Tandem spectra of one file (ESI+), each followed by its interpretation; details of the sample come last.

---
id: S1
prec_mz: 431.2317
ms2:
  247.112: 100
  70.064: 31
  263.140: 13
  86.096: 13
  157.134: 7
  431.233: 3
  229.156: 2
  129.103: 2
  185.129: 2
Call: [M+H]+ of C19H34N4O5S; a weak lead is CSCCC(NC(=O)C1CCCN1C(=O)C(CC(C)C)NC(=O)C(C)N)C(=O)O or something close to it. Likely class: Polypeptides. Eluted at 4.0 min.
Peaks:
  431.233 = C19H35N4O5S+ (precursor)
  247.112 = C10H19N2O3S+ (loss of C9H16N2O2)
  157.134 = C8H17N2O+
  86.096 = C5H12N+
  70.064 = C4H8N+
Ranked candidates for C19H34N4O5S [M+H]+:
  CCC(C)C(NC(=O)C(C)N)C(=O)N1CCCC1C(=O)NC(CCSC)C(=O)O 0.16
  CSCCC(NC(=O)C1CCCN1C(=O)C(CC(C)C)NC(=O)C(C)N)C(=O)O 0.07
  not listed 0.77

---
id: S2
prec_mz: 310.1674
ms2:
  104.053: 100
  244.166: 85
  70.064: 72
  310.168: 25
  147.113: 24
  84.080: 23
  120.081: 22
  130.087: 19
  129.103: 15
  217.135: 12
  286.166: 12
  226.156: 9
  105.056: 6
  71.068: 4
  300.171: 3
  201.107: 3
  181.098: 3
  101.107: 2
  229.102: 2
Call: By mass alone: 84.080 C5H10N+, 70.064 C4H8N+. Eluted at 3.6 min.

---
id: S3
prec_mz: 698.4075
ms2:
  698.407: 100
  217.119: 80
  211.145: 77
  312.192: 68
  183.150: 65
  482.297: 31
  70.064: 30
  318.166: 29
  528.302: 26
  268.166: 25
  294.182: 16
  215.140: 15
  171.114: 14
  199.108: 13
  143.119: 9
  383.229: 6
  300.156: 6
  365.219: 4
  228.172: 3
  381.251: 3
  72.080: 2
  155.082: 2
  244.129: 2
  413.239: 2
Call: Likely formula C32H55N7O10 ([M+H]+, ion C32H56N7O10+). Eluted at 3.9 min.
Peaks:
  698.407 = C32H56N7O10+ (precursor)
  294.182 = C15H24N3O3+
  268.166 = C13H22N3O3+
  228.172 = C11H22N3O2+
  215.140 = C10H19N2O3+
  211.145 = C11H19N2O2+
  199.108 = C9H15N2O3+
  183.150 = C10H19N2O+
  171.114 = C8H15N2O2+
  143.119 = C7H15N2O+
  70.064 = C4H8N+

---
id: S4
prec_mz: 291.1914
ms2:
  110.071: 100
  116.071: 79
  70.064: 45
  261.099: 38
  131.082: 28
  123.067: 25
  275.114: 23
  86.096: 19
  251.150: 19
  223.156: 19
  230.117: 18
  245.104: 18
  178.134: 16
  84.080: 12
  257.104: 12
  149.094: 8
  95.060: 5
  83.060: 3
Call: Likely formula C13H26N2O5 ([M+H]+, ion C13H27N2O5+). Likely class: Carboxylic acids and derivatives. A better scan would help confirm this. Eluted at 3.8 min.
Peaks:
  223.156 = C10H23O5+ (loss of C3H4N2)
  149.094 = C5H13N2O3+ (loss of C8H14O2)
  131.082 = C5H11N2O2+ (loss of C8H16O3)
  123.067 = C4H11O4+ (loss of C9H16N2O)
  116.071 = C5H10NO2+ (loss of C8H17NO3)
  95.060 = C5H7N2+ (loss of C8H20O5)
  86.096 = C5H12N+
  84.080 = C5H10N+
  70.064 = C4H8N+

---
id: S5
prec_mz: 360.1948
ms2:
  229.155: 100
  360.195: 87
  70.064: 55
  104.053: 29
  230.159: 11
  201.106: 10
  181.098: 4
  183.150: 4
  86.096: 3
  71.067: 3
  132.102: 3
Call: Likely formula C16H29N3O4S ([M+H]+, ion C16H30N3O4S+). Eluted at 3.4 min.
Peaks:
  360.195 = C16H30N3O4S+ (precursor)
  229.155 = C11H21N2O3+ (loss of C5H9NOS)
  201.106 = C9H17N2OS+ (loss of C7H13NO3)
  181.098 = C9H13N2O2+ (loss of C7H17NO2S)
  104.053 = C4H10NS+
  70.064 = C4H8N+
Ranked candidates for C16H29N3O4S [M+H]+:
  Met-Pro-Leu, CSCCC(N)C(=O)N1CCCC1C(=O)NC(CC(C)C)C(=O)O 0.20
  Met-Pro-Ile, CCC(C)C(NC(=O)C1CCCN1C(=O)C(N)CCSC)C(=O)O 0.17
  not listed 0.63

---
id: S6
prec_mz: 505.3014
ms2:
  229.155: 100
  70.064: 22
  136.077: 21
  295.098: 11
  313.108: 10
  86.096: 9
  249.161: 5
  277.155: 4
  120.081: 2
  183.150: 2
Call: [M+H]+ of C26H40N4O6; a weak lead is CCC(C)C(NC(=O)C1CCCN1C(=O)C(NC(=O)C(N)Cc1ccc(O)cc1)C(C)CC)C(=O)O or something close to it. Eluted at 3.7 min.
Peaks:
  249.161 = C14H21N2O2+
  229.155 = C11H21N2O3+
  136.077 = C8H10NO+
  86.096 = C5H12N+
  70.064 = C4H8N+

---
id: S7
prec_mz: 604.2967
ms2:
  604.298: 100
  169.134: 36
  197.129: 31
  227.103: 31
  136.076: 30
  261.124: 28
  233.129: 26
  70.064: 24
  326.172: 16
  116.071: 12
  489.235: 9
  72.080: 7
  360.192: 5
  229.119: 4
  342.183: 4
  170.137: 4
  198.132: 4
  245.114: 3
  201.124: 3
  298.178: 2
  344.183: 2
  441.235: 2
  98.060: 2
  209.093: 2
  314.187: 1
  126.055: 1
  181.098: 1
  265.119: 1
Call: [M+H]+ of C29H41N5O9; probably beta-casochemotide-1, CC(C)C(NC(=O)C1CCCN1C(=O)C(N)Cc1ccc(O)cc1)C(=O)NC(CCC(=O)O)C(=O)N1CCCC1C(=O)O or a near isomer. Likely class: Polypeptides. Eluted at 3.9 min.
Peaks:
  604.298 = C29H42N5O9+ (precursor)
  489.235 = C24H33N4O7+ (loss of C5H9NO2)
  344.183 = C15H26N3O6+
  342.183 = C19H24N3O3+
  326.172 = C15H24N3O5+
  314.187 = C18H24N3O2+
  261.124 = C14H17N2O3+
  245.114 = C10H17N2O5+
  233.129 = C13H17N2O2+
  229.119 = C10H17N2O4+
  227.103 = C10H15N2O4+
  209.093 = C10H13N2O3+
  201.124 = C9H17N2O3+
  197.129 = C10H17N2O2+
  169.134 = C9H17N2O+
  136.076 = C8H10NO+
  116.071 = C5H10NO2+
  98.060 = C5H8NO+
  72.080 = C4H10N+
  70.064 = C4H8N+
Ranked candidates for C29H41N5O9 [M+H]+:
  beta-casochemotide-1, CC(C)C(NC(=O)C1CCCN1C(=O)C(N)Cc1ccc(O)cc1)C(=O)NC(CCC(=O)O)C(=O)N1CCCC1C(=O)O 0.78
  not listed 0.22

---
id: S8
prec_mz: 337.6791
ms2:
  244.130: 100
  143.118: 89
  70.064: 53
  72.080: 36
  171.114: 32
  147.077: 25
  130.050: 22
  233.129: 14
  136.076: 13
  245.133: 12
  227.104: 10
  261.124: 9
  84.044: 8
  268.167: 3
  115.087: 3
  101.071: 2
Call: By mass alone: 72.080 C4H10N+, 70.064 C4H8N+. Eluted at 3.6 min.

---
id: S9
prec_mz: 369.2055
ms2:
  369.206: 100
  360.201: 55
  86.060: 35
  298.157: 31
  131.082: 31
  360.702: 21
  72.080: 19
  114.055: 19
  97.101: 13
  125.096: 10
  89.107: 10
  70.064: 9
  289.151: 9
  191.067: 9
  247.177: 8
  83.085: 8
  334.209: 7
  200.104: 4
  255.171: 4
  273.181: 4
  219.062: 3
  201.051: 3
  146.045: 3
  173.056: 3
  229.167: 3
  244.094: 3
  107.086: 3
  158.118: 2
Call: By mass alone: 97.101 C7H13+, 89.107 C4H13N2+, 86.060 C4H8NO+, 83.085 C6H11+, 72.080 C4H10N+, 70.064 C4H8N+. Eluted at 3.5 min.

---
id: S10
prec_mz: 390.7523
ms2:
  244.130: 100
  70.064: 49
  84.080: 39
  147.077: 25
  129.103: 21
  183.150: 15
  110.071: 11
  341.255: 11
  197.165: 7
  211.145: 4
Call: By mass alone: 84.080 C5H10N+, 70.064 C4H8N+. Eluted at 3.9 min.

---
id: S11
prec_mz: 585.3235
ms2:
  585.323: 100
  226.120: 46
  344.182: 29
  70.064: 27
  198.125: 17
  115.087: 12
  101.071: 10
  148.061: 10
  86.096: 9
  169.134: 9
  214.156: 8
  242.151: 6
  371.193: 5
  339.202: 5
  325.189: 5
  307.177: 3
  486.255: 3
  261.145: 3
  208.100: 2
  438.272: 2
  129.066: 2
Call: [M+H]+ of C26H44N6O9; a weak lead is CC(C)CC(NC(=O)C(CCC(N)=O)NC(=O)C1CCCN1C(=O)C(N)C(C)C)C(=O)NC(CCC(=O)O)C(=O)O or something close to it. Likely class: Polypeptides. Eluted at 3.6 min.
Peaks:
  585.323 = C26H45N6O9+ (precursor)
  486.255 = C21H36N5O8+ (loss of C5H9NO)
  344.182 = C15H26N3O6+
  242.151 = C11H20N3O3+
  226.120 = C10H16N3O3+
  214.156 = C10H20N3O2+
  198.125 = C9H16N3O2+
  169.134 = C9H17N2O+
  115.087 = C5H11N2O+
  101.071 = C4H9N2O+
  86.096 = C5H12N+
  70.064 = C4H8N+
Ranked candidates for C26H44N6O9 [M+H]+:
  CC(C)CC(NC(=O)C(CCC(N)=O)NC(=O)C1CCCN1C(=O)C(N)C(C)C)C(=O)NC(CCC(=O)O)C(=O)O 0.13
  not listed 0.87

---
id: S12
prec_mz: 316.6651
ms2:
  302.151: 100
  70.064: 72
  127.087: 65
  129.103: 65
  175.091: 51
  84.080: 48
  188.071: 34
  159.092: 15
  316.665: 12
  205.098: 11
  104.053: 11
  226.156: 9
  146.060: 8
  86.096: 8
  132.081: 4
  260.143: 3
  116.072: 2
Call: By mass alone: 86.096 C5H12N+, 84.080 C5H10N+, 70.064 C4H8N+. Eluted at 3.8 min.

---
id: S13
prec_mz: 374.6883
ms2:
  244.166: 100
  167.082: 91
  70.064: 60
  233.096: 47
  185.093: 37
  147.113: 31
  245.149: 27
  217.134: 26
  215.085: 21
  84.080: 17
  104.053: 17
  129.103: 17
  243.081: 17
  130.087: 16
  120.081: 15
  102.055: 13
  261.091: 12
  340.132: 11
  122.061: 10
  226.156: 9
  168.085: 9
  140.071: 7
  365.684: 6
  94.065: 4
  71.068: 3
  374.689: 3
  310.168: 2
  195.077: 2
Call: By mass alone: 102.055 C4H8NO2+, 84.080 C5H10N+, 70.064 C4H8N+. Eluted at 4.0 min.

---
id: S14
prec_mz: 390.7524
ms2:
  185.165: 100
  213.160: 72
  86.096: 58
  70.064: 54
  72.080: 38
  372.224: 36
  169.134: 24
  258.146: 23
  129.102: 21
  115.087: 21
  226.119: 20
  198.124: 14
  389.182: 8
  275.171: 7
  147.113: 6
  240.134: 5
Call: By mass alone: 115.087 C5H11N2O+, 86.096 C5H12N+, 72.080 C4H10N+, 70.064 C4H8N+. Eluted at 3.3 min.

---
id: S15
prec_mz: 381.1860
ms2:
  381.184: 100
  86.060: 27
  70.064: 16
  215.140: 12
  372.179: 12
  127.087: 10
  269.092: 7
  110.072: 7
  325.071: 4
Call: By mass alone: 86.060 C4H8NO+, 70.064 C4H8N+. Eluted at 3.4 min.

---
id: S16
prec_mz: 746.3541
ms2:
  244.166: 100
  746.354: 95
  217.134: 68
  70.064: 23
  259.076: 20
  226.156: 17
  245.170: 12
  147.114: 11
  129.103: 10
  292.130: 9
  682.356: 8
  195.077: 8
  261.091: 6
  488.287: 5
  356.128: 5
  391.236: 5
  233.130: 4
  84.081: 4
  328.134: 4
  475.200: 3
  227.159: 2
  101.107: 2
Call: Likely formula C35H51N7O9S ([M+H]+, ion C35H52N7O9S+). Likely class: Polypeptides. Eluted at 3.9 min.
Peaks:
  746.354 = C35H52N7O9S+ (precursor)
  244.166 = C11H22N3O3+
  226.156 = C11H20N3O2+
  217.134 = C13H17N2O+
  195.077 = C9H11N2O3+
  147.114 = C6H15N2O2+
  129.103 = C6H13N2O+
  84.081 = C5H10N+
  70.064 = C4H8N+
Ranked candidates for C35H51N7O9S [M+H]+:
  CS(=O)CCC(NC(=O)C1CCC(=O)N1)C(=O)N1CCCC1C(=O)NC(Cc1ccccc1)C(=O)N1CCCC1C(=O)NC(CCCCN)C(=O)O (in silico) 0.20
  not listed 0.80

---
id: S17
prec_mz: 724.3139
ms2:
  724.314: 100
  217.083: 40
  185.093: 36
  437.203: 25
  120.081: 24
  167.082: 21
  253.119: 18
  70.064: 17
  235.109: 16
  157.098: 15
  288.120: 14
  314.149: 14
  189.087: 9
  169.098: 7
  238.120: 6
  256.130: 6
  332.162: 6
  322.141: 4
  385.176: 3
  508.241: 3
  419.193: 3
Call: Likely formula C31H45N7O13 ([M+H]+, ion C31H46N7O13+). Eluted at 3.7 min.
Peaks:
  724.314 = C31H46N7O13+ (precursor)
  238.120 = C11H16N3O3+
  235.109 = C12H15N2O3+
  189.087 = C7H13N2O4+
  185.093 = C8H13N2O3+
  169.098 = C8H13N2O2+
  167.082 = C8H11N2O2+
  157.098 = C7H13N2O2+
  120.081 = C8H10N+
  70.064 = C4H8N+

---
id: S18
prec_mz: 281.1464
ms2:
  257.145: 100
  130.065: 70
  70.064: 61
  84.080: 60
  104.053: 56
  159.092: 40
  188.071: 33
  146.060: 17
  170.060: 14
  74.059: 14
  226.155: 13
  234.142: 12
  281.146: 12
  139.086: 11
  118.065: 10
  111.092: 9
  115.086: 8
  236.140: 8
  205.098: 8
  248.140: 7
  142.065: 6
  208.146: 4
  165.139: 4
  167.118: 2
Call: By mass alone: 115.086 C5H11N2O+, 84.080 C5H10N+, 74.059 C3H8NO+, 70.064 C4H8N+. Eluted at 3.4 min.

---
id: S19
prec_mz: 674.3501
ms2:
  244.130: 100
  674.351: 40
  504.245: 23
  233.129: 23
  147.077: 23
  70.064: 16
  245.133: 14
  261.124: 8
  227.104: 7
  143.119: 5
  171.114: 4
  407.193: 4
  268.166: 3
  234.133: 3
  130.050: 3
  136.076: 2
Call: [M+H]+ of C32H47N7O9; a weak lead is CC(N)C(=O)NC(C(=O)N1CCCC1C(=O)NC(Cc1ccc(O)cc1)C(=O)N1CCCC1C(=O)NC(CCC(N)=O)C(=O)O)C(C)C or something close to it. Eluted at 3.5 min.
Peaks:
  674.351 = C32H48N7O9+ (precursor)
  261.124 = C14H17N2O3+
  233.129 = C13H17N2O2+
  171.114 = C8H15N2O2+
  147.077 = C5H11N2O3+
  143.119 = C7H15N2O+
  70.064 = C4H8N+
Ranked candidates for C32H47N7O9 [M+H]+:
  CC(N)C(=O)NC(C(=O)N1CCCC1C(=O)NC(Cc1ccc(O)cc1)C(=O)N1CCCC1C(=O)NC(CCC(N)=O)C(=O)O)C(C)C 0.51
  not listed 0.49

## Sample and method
Organism or sample type: Burkholderia dolosa
Mass spectrometer: impact II
This injection: extract: solid-phase extraction; strain: AU0158; medium: LB; time: 48 h
Dataset: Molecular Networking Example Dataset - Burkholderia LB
Tags: Burkholderia, ornibactin
